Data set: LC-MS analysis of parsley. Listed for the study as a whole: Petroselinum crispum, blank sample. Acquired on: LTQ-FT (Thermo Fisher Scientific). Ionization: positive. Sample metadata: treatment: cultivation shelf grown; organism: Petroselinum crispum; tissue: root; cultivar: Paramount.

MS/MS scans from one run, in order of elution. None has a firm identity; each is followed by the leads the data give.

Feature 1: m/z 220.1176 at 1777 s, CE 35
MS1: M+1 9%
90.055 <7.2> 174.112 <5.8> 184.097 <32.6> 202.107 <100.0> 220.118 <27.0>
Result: Tentatively pantothenic acid, CC(C)(CO)C(O)C(=O)NCCC(=O)O (C9H17NO5, [M+H]+). Likely class: Organooxygen compounds.
Structure candidates for C9H17NO5 [M+H]+, most likely first: pantothenic acid, CC(C)(CO)C(O)C(=O)NCCC(=O)O 60%; CC(C)(CO)C(O)C(=O)OCCC(N)=O 3%; something else 37%
Fragment ions: m/z 220.118 C9H18NO5+ (precursor); m/z 202.107 C9H16NO4+ (H2O lost); m/z 184.097 C9H14NO3+ (2 H2O lost); m/z 174.112 C8H16NO3+ (CH2O2 lost); m/z 90.055 C3H8NO2+

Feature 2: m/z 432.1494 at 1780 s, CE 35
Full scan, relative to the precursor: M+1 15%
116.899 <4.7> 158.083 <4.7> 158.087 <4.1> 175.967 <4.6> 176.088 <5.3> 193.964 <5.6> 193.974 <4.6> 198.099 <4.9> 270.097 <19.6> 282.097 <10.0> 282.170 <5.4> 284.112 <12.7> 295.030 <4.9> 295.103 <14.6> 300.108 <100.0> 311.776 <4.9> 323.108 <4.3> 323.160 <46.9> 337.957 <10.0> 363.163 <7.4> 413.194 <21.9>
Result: Mass differences fit C5H8O4 to 300.108, C6H10O5 to 270.097.

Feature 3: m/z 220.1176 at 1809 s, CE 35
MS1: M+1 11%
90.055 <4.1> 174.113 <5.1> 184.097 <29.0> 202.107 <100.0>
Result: Tentatively pantothenic acid, CC(C)(CO)C(O)C(=O)NCCC(=O)O (C9H17NO5, [M+H]+).
Structure candidates for C9H17NO5 [M+H]+, most likely first: pantothenic acid, CC(C)(CO)C(O)C(=O)NCCC(=O)O 60%; CC(C)(CO)C(O)C(=O)OCCC(N)=O 3%; something else 37%
Fragment ions: m/z 202.107 C9H16NO4+ (H2O lost); m/z 184.097 C9H14NO3+ (2 H2O lost); m/z 174.113 C8H16NO3+ (CH2O2 lost); m/z 90.055 C3H8NO2+

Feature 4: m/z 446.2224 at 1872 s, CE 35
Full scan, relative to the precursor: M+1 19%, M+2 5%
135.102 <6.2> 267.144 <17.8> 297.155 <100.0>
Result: Tentative formulas, best first: C17H36NO12+ (score 0.87, explains 89%). If right, neutral C17H32O12, [M+NH4]+. If C17H36NO12+: fragments: 297.155 C12H25O8+, 267.144 C11H23O7+, 135.102 C6H15O3+.

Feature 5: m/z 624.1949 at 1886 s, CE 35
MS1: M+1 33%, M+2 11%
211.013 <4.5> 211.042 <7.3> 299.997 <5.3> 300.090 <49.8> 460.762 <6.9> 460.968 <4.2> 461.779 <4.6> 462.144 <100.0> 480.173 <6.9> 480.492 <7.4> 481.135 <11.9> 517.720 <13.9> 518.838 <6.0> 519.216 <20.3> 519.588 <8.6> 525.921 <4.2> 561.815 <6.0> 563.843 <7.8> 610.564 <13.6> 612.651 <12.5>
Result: Mass differences fit C6H10O5 to 462.144, C12H20O10 to 300.090.

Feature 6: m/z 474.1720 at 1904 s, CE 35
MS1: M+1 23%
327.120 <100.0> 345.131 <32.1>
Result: Tentatively Folinic acid, Nc1nc(=O)c2c([nH]1)NCC(CNc1ccc(C(=O)NC(CCC(=O)O)C(=O)O)cc1)N2C=O (C20H23N7O7, [M+H]+).
Structure candidates for C20H23N7O7 [M+H]+, most likely first: Folinic acid, Nc1nc(=O)c2c([nH]1)NCC(CNc1ccc(C(=O)NC(CCC(=O)O)C(=O)O)cc1)N2C=O 53%; 10-Formyltetrahydrofolate, Nc1nc2c(c(=O)[nH]1)NC(CN(C=O)c1ccc(C(=O)NC(CCC(=O)O)C(=O)O)cc1)CN2 4%; something else 43%
Fragment ions: m/z 345.131 C15H17N6O4+; m/z 327.120 C15H15N6O3+

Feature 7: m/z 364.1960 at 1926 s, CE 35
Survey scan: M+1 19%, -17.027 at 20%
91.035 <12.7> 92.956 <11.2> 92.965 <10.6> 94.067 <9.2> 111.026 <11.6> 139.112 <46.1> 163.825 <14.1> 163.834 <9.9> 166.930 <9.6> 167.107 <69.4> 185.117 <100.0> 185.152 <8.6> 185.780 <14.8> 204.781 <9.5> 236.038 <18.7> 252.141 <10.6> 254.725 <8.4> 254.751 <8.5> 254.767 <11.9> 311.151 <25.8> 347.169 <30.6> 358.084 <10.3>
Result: Best ion formula, uncertain: C16H30NO8+.
Fragment ions: m/z 347.169 C16H27O8+ (NH3 lost); m/z 185.117 C10H17O3+; m/z 167.107 C10H15O2+; m/z 139.112 C9H15O+

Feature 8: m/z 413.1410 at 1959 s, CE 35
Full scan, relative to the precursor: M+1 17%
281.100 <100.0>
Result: [M+H]+ of C15H20N6O8; a weak lead is N6-Threonylcarbamoyladenosine, CC(O)C(NC(=O)Nc1ncnc2c1ncn2C1OC(CO)C(O)C1O)C(=O)O or something close to it.
Structure candidates for C15H20N6O8 [M+H]+, most likely first: N6-Threonylcarbamoyladenosine, CC(O)C(NC(=O)Nc1ncnc2c1ncn2C1OC(CO)C(O)C1O)C(=O)O 32%; something else 68%
Fragment ions: m/z 281.100 C10H13N6O4+

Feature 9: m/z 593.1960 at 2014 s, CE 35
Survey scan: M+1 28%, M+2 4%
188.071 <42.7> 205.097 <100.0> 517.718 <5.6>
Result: Tentative formulas, best first: C23H37N4O10S2+ (score 0.18, explains 63%).

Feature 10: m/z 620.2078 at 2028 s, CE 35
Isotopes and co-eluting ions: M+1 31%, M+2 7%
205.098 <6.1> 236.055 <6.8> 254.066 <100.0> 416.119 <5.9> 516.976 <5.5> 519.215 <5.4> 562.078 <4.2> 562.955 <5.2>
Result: Tentative formulas, best first: C28H34N3O13+ (score 0.16, explains 50%).

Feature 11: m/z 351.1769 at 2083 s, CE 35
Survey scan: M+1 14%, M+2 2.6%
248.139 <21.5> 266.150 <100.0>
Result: No confident match or formula.

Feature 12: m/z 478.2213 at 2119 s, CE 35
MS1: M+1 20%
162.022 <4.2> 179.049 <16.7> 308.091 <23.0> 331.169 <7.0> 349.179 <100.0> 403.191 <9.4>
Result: Mass differences fit C5H7NO3 to 349.179. Tentative formulas, best first: C20H36N3O8S+ (score 0.33, explains 96%); C23H37NNaO6S+ (score 0.08, explains 100%).

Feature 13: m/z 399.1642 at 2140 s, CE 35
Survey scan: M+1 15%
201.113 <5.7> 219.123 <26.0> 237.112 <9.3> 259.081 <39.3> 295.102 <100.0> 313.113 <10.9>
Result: Tentative formulas, best first: C19H27O9+ (score 0.85, explains 81%). If right, neutral C19H26O9, [M+H]+. If C19H27O9+: fragments: 295.102 C11H19O9+, 259.081 C11H15O7+, 237.112 C13H17O4+, 219.123 C10H19O5+, 201.113 C10H17O4+.

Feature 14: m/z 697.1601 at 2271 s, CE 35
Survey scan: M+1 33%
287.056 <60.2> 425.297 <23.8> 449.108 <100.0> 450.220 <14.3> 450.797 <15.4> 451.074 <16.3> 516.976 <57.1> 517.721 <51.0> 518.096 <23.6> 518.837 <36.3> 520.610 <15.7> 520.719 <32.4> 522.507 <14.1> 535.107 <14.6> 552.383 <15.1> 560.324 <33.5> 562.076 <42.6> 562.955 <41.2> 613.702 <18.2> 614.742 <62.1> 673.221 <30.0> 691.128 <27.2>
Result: Best ion formula, uncertain: C30H33O19+. Much of the strong signal is not assigned to this ion.

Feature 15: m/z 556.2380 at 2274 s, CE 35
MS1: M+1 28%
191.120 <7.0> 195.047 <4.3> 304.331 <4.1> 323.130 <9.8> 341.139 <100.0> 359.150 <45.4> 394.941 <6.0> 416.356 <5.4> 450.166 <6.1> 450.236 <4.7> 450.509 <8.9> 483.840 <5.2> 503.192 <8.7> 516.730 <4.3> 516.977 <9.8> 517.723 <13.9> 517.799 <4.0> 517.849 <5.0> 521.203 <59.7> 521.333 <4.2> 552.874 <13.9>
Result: Best ion formula, uncertain: C26H38NO12+. Much of the strong signal is not assigned to this ion.

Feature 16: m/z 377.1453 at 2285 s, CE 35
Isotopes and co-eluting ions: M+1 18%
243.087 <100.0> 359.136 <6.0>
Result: Likely Riboflavin, Cc1cc2nc3c(=O)[nH]c(=O)nc-3n(CC(O)C(O)C(O)CO)c2cc1C (C17H20N4O6, [M+H]+).
Structure candidates for C17H20N4O6 [M+H]+, most likely first: Riboflavin, Cc1cc2nc3c(=O)[nH]c(=O)nc-3n(CC(O)C(O)C(O)CO)c2cc1C 90%; something else 10%
Fragment ions: m/z 359.136 C17H19N4O5+ (H2O lost)

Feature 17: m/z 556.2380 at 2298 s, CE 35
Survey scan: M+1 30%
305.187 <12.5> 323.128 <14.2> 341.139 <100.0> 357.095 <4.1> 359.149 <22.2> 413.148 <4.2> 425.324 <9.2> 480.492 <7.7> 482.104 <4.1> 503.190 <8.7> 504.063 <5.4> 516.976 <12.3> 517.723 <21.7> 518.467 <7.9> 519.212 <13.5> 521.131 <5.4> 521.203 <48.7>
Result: Best ion formula, uncertain: C26H38NO12+. Much of the strong signal is not assigned to this ion.

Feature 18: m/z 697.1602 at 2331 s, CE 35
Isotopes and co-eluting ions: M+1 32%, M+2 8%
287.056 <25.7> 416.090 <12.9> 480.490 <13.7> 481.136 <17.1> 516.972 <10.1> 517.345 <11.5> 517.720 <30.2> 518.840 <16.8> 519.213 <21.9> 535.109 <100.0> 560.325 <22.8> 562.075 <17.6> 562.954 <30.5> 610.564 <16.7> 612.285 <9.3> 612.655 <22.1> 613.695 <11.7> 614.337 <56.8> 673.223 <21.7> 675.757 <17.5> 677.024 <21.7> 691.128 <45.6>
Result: Best ion formula, uncertain: C30H33O19+. Much of the strong signal is not assigned to this ion.

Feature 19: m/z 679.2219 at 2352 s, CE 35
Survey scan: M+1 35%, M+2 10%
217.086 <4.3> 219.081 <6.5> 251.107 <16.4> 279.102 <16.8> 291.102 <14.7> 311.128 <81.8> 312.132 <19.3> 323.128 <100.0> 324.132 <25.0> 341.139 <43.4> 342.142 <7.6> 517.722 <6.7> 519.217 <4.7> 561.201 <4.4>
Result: Best ion formula, uncertain: C32H39O16+.
Fragment ions: m/z 341.139 C20H21O5+; m/z 323.128 C20H19O4+; m/z 311.128 C19H19O4+; m/z 291.102 C19H15O3+; m/z 279.102 C18H15O3+; m/z 251.107 C17H15O2+; m/z 219.081 C16H11O+; m/z 217.086 C13H13O3+

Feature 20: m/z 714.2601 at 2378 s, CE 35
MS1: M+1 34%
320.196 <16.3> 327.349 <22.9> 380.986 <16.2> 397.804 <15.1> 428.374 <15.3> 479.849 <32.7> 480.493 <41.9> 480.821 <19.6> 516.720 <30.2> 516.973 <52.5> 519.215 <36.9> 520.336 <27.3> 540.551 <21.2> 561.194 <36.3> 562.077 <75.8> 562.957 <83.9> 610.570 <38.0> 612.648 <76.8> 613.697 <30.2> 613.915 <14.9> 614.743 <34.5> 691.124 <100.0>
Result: Best ion formula, uncertain: C32H44NO17+. Much of the strong signal is not assigned to this ion.

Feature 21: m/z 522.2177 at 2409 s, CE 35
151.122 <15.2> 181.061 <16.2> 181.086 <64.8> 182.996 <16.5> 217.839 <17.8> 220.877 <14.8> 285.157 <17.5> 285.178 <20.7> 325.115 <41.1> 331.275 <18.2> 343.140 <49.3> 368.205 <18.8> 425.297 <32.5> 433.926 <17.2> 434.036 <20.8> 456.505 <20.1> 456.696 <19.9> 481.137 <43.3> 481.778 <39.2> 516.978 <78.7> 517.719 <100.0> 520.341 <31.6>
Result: Best ion formula, uncertain: C22H36NO13+. Much of the strong signal is not assigned to this ion.

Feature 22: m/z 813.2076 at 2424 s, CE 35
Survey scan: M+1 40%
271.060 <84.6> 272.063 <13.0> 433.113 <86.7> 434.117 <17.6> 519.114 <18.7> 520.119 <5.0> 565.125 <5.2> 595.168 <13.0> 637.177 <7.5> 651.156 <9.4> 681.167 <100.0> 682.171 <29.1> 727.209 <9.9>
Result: Likely formula C35H40O22 ([M+H]+, ion C35H41O22+).
Fragment ions: m/z 727.209 C32H39O19+ (C3H2O3 lost); m/z 681.167 C30H33O18+; m/z 651.156 C29H31O17+; m/z 637.177 C29H33O16+; m/z 595.168 C27H31O15+; m/z 565.125 C18H29O20+; m/z 519.114 C24H23O13+; m/z 433.113 C21H21O10+; m/z 271.060 C15H11O5+
